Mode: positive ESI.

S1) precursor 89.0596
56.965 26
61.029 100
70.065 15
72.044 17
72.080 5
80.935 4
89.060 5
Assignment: Losses from the precursor: C2H4 to 61.029. By mass alone: 61.029 C2H5O2+. No confident formula. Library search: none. RT 3.0 min.

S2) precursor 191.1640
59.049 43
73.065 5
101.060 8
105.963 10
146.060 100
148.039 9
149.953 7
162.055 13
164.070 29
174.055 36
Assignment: Ion formula C10H23O3+; adduct and structure open. This scan alone may not settle the call. Much of the strong signal is not assigned to this ion. RT 3.0 min.

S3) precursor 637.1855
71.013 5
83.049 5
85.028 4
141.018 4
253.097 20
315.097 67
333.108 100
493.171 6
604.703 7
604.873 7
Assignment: C28H33N2O15+; most likely C28H32N2O15 as [M+H]+. No structure assigned. (p = 0.76). RT 3.0 min.
Candidates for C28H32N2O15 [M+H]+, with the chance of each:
COC(=O)C1=C(C)NC(C)=C(C(=O)OC2COC3C(OC4OC(C(=O)O)C(O)C(O)C4O)COC23)C1c1ccccc1[N+](=O)[O-] (in silico) 0.13
other 0.87
Peak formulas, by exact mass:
493.171 C24H29O11+ loss of C4H4N2O4
333.108 C16H17N2O6+
315.097 C16H15N2O5+
253.097 C15H13N2O2+
83.049 C5H7O+
71.013 C3H3O2+

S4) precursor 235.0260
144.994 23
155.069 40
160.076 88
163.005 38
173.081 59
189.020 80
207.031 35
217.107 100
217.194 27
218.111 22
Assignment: Losses from the precursor: CO to 207.031, CH2O2 to 189.020, SO3 to 155.069. No confident formula. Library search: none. RT 3.0 min.

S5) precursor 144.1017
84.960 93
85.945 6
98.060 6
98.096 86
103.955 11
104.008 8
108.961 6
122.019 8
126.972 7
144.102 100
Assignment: Ion formula C7H14NO2+; adduct and structure open. RT 3.0 min.

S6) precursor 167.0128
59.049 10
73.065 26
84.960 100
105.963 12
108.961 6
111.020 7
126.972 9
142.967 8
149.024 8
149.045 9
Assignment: No confident formula. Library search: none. RT 3.1 min.

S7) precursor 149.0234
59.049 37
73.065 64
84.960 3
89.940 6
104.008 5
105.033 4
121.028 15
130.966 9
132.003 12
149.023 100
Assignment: Losses from the precursor: CO to 121.028. No confident formula. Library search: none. RT 3.1 min.

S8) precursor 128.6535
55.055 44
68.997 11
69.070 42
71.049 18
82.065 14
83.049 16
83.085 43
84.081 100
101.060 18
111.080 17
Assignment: No confident formula. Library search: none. RT 3.1 min.

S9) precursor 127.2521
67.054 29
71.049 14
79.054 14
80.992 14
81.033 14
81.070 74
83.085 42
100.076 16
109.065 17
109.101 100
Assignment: No confident formula. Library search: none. RT 3.1 min.

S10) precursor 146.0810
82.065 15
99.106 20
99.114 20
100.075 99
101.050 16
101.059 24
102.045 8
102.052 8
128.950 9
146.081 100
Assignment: C6H12NO3+; most likely C6H11NO3 as [M+H]+. No structure assigned. This scan alone may not settle the call. (p = 0.88). RT 3.1 min.
Peak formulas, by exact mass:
146.081 C6H12NO3+ precursor
101.059 C5H9O2+ loss of CH3NO
100.075 C5H10NO+ loss of CH2O2
82.065 C5H8N+ loss of CH2O2 + H2O

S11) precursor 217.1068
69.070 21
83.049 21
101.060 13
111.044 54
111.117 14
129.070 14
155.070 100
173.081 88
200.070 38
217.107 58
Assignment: [M+H]+ of C10H16O5; best candidate, uncertain: Lactone G (AA-DEG), O=C1CCCCC(=O)OCCOCCO1. (p = 0.60). RT 3.1 min.
Candidates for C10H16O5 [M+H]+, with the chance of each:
Lactone G (AA-DEG), O=C1CCCCC(=O)OCCOCCO1 0.60
other 0.40
Peak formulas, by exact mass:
217.107 C10H17O5+ precursor
173.081 C8H13O4+ loss of C2H4O
155.070 C8H11O3+ loss of C2H6O2
111.117 C8H15+ loss of C2H2O5
111.044 C6H7O2+ loss of C4H10O3
101.060 C5H9O2+ loss of C5H8O3
83.049 C5H7O+ loss of C5H10O4
69.070 C5H9+ loss of C5H8O5

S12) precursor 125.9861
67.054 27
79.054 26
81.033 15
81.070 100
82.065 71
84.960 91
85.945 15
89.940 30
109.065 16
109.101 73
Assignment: No confident formula. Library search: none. RT 3.1 min.

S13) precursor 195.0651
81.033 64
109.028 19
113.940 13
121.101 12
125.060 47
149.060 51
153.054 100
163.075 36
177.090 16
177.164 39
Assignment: C10H11O4+; most likely C10H10O4 as [M+H]+. No structure assigned. (p = 0.78). RT 3.1 min.
Peak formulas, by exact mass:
153.054 C8H9O3+ loss of C2H2O
149.060 C9H9O2+ loss of CH2O2
125.060 C7H9O2+ loss of C3H2O2
109.028 C6H5O2+ loss of C4H6O2
81.033 C5H5O+ loss of C5H6O3

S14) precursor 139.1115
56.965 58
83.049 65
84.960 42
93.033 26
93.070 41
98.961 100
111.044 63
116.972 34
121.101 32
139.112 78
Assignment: Ion formula C9H15O+; adduct and structure open. RT 3.1 min.

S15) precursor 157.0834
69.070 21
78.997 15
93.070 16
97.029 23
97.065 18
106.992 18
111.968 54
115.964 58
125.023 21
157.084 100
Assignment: Tentative composition C6H14NaO3+. This scan alone may not settle the call. Much of the strong signal is not assigned to this ion. RT 3.1 min.

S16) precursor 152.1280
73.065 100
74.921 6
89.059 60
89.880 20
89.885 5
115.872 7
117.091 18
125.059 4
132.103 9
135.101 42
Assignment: [M+NH4]+ of C6H14O3, probably 2-(2-Ethoxyethoxy)ethanol, CCOCCOCCO. (p = 0.79). RT 3.1 min.
Candidates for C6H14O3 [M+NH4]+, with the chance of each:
2-(2-Ethoxyethoxy)ethanol, CCOCCOCCO 0.79
other 0.21
Peak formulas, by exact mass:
135.101 C6H15O3+ loss of NH3
117.091 C6H13O2+ loss of H2O + NH3
89.059 C4H9O2+ loss of C2H9NO
73.065 C4H9O+ (*CCOCC)

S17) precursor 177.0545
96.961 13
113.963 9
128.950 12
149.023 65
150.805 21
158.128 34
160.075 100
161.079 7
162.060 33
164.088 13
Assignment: Tentative composition C10H9O3+. Much of the strong signal is not assigned to this ion. RT 3.1 min.

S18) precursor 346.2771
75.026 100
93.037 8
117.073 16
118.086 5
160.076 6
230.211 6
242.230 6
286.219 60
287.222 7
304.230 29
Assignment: Losses from the precursor: C3H6 to 304.230. Tentative formulas, best first: C19H40NO2S+, score 0.68. The first would be C19H39NO2S as [M+H]+. Under C19H40NO2S+: main product ions: 304.230 C16H34NO2S+, 286.219 C16H32NOS+, 230.211 C13H28NO2+, 118.086 C5H12NO2+, 117.073 C6H13S+, 93.037 C3H9OS+, 75.026 C3H7S+. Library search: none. RT 3.2 min.

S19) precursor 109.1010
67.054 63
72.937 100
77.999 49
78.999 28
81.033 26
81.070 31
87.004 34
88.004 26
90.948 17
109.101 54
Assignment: Tentative composition C8H13+. May be an in-source fragment. Much of the strong signal is not assigned to this ion. RT 3.2 min.

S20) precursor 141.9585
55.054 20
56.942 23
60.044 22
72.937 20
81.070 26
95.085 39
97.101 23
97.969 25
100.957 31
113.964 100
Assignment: Likely iron adduct ion: FeC3H4NO2+. (p = 0.97). RT 3.2 min.

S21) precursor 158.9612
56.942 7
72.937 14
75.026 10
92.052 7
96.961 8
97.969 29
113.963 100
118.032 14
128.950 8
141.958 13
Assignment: Reads as inorganic or metal-containing ion. (p = 0.80). RT 3.2 min.

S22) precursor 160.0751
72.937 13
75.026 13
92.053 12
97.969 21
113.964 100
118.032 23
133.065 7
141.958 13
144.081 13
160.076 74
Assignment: Tentative composition C10H10NO+. May be an in-source fragment. Much of the strong signal is not assigned to this ion. RT 3.2 min.

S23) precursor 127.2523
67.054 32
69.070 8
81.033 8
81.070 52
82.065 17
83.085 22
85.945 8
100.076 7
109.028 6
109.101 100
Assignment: No confident formula. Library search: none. RT 3.3 min.

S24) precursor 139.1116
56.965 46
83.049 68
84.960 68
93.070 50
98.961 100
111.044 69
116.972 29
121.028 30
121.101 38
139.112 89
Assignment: Ion formula C9H15O+; adduct and structure open. RT 3.3 min.

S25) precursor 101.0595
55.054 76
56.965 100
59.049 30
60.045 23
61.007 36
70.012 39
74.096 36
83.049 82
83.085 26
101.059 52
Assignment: Losses from the precursor: H2O to 83.049, C2H2O to 59.049, CH2O2 to 55.054. By mass alone: 83.049 C5H7O+, 60.045 C2H6NO+, 59.049 C3H7O+, 55.054 C4H7+. No confident formula. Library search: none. RT 3.3 min.

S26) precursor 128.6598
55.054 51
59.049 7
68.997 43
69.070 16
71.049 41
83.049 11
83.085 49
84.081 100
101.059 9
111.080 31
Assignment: No confident formula. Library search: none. RT 3.3 min.

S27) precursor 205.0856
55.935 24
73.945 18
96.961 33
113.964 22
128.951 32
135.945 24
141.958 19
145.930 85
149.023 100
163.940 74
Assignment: [M+H-H2O]+ of C12H14O4; a weak lead is Monobutyl phthalate, CCCCOC(=O)c1ccccc1C(=O)O or something close to it. Much of the strong signal is not assigned to this ion. RT 3.4 min.

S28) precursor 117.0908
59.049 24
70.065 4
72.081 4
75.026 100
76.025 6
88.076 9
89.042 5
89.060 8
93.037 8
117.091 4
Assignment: Tentative composition C6H13O2+. This scan alone may not settle the call. Much of the strong signal is not assigned to this ion. RT 3.4 min.

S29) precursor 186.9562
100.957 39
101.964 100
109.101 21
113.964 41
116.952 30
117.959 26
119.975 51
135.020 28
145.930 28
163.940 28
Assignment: Reads as inorganic or metal-containing ion. (p = 0.80). RT 3.4 min.

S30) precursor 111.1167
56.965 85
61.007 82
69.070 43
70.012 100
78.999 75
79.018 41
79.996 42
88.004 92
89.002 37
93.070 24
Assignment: Tentative composition C8H15+. May be an in-source fragment. Much of the strong signal is not assigned to this ion. RT 3.4 min.

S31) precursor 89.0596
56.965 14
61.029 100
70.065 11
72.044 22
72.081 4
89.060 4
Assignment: Losses from the precursor: C2H4 to 61.029. By mass alone: 61.029 C2H5O2+. No confident formula. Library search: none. RT 3.4 min.

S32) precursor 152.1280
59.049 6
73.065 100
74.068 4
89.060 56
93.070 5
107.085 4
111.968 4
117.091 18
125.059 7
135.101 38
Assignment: [M+NH4]+ of C6H14O3; best candidate, uncertain: 2-(2-Ethoxyethoxy)ethanol, CCOCCOCCO. (p = 0.54). RT 3.4 min.
Candidates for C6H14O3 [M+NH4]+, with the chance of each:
2-(2-Ethoxyethoxy)ethanol, CCOCCOCCO 0.54
other 0.46
Peak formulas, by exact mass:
135.101 C6H15O3+ loss of NH3
117.091 C6H13O2+ loss of H2O + NH3
89.060 C4H9O2+ loss of C2H9NO
73.065 C4H9O+ loss of C2H9NO2
59.049 C3H7O+ loss of C3H11NO2

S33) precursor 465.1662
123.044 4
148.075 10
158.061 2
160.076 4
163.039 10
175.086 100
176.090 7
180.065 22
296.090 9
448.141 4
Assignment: Tentative composition C25H25N2O7+. This scan alone may not settle the call. (p = 0.76). RT 3.4 min.
Peak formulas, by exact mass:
296.090 C17H14NO4+ loss of C8H11NO3
180.065 C9H10NO3+
175.086 C10H11N2O+
163.039 C9H7O3+
160.076 C10H10NO+
148.075 C9H10NO+

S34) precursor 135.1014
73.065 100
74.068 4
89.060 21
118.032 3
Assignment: [M+H]+ of C6H14O3, probably 2-(2-Ethoxyethoxy)ethanol, CCOCCOCCO. Class: Organooxygen compounds. (p = 0.80). RT 3.4 min.
Candidates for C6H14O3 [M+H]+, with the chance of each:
2-(2-Ethoxyethoxy)ethanol, CCOCCOCCO 0.80
other 0.20
Peak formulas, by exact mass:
89.060 C4H9O2+ loss of C2H6O
73.065 C4H9O+ (*CCOCC)

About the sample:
Organisms in the study include: Aspergillaceae sp., Meruliaceae sp.
MS platform: Q Exactive Plus
Sample: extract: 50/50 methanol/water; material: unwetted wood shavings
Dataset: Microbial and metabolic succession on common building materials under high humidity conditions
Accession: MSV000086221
